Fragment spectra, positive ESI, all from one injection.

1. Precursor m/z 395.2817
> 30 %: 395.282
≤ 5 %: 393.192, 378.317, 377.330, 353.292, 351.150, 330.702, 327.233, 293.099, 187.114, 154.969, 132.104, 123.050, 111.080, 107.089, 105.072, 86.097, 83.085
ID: Fragments with one fitting formula: 86.097 C5H12N+, 83.085 C6H11+. Possible markers: 86.097 (leucine or isoleucine immonium). No confident formula. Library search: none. Retention 455 s.

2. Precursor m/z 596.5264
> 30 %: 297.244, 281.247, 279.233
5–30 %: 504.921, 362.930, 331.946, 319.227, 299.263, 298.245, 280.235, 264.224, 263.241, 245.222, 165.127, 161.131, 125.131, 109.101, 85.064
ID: Tentative composition C36H70NO5+. Retention 547 s.

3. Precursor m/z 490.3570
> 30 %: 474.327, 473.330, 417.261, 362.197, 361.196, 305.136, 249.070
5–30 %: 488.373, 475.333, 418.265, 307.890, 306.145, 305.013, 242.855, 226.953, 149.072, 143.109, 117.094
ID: Precursor loses NH3 to 473.330. Tentative composition C29H48NO5+. This ion alone may not settle the call. Retention 494 s.

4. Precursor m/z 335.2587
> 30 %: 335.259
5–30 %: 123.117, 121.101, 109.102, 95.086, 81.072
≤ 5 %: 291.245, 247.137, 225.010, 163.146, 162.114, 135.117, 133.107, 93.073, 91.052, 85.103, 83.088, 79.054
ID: Main product ions: 109.102 C8H13+, 95.086 C7H11+. Ion formula C21H35O3+; adduct and structure open. Retention 378 s.

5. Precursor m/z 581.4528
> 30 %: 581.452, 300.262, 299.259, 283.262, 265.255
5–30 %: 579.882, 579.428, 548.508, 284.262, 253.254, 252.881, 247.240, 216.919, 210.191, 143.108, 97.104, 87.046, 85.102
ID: Fragments with one fitting formula: 143.108 C8H15O2+, 87.046 C4H7O2+, 85.102 C6H13+. No confident formula. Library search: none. Retention 562 s.

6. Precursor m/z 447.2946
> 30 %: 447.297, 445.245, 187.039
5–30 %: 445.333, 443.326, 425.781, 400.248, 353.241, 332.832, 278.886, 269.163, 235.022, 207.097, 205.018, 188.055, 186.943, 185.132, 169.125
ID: No confident formula. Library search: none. Retention 489 s.

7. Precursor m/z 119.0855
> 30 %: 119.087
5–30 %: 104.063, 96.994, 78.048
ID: Tentative composition C9H11+. This scan alone may not settle the call. Retention 304 s.

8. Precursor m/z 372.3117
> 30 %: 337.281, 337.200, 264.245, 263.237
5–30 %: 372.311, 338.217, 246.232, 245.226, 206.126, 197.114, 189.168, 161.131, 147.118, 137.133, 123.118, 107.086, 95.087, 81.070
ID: Assigned ions: 263.237 C18H31O+, 137.133 C10H17+, 95.087 C7H11+, 81.070 C6H9+. A weak lead: MG 18:2, C21H38O4, [M+NH4]+. Retention 404 s.

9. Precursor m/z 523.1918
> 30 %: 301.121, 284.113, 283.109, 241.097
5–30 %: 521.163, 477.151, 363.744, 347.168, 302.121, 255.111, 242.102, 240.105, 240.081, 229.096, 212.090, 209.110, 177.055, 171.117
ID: Precursor loses C2H6O to 477.151. No confident formula. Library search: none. Retention 196 s.

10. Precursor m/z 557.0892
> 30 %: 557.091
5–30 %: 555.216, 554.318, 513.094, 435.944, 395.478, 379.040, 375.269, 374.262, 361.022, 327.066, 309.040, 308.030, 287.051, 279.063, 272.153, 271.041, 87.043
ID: Main product ions: 361.022 C16H9O10+, 279.063 C15H12NaO4+. Tentative composition C24H22NaO14+. Retention 187 s.

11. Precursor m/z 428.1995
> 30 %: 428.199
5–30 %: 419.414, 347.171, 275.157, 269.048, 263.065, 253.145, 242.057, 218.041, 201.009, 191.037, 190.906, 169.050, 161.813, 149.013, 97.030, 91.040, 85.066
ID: Fragments with one fitting formula: 97.030 C5H5O2+, 85.066 C5H9O+. No confident formula. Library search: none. Retention 318 s.

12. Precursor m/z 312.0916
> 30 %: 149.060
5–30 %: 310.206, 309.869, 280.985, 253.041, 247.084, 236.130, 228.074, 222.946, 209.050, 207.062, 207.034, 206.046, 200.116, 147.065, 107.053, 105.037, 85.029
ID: Fragments with one fitting formula: 85.029 C4H5O2+. Tentative formulas, best first: C14H18NO5S+, score 0.15. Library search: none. Retention 224 s.

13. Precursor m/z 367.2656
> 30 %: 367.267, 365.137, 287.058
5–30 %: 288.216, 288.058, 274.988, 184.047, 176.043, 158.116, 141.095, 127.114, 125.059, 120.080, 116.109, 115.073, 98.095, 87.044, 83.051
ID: Fragments with one fitting formula: 116.109 C6H14NO+, 87.044 C4H7O2+. No confident formula. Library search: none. Retention 210 s.

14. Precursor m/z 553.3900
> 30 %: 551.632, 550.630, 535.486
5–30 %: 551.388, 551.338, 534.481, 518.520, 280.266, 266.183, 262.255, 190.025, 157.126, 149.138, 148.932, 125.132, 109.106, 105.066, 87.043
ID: Fragments with one fitting formula: 125.132 C9H17+, 105.066 C3H9N2O2+. No confident formula. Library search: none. Retention 542 s.

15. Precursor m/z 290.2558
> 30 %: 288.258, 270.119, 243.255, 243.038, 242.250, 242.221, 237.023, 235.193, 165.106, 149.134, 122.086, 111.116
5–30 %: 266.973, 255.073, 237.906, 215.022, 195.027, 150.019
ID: No confident formula. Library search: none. Retention 285 s.

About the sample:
Organism or sample type: Homo sapiens
Acquired on: impact
This injection: extract: ethanol-water (9:1); clinical group: healthy; material: feces; method: C18 reverse phase, ESI positive, Maxis Impact HD; time: day 24
Project: Malawi Legume Study
Accession: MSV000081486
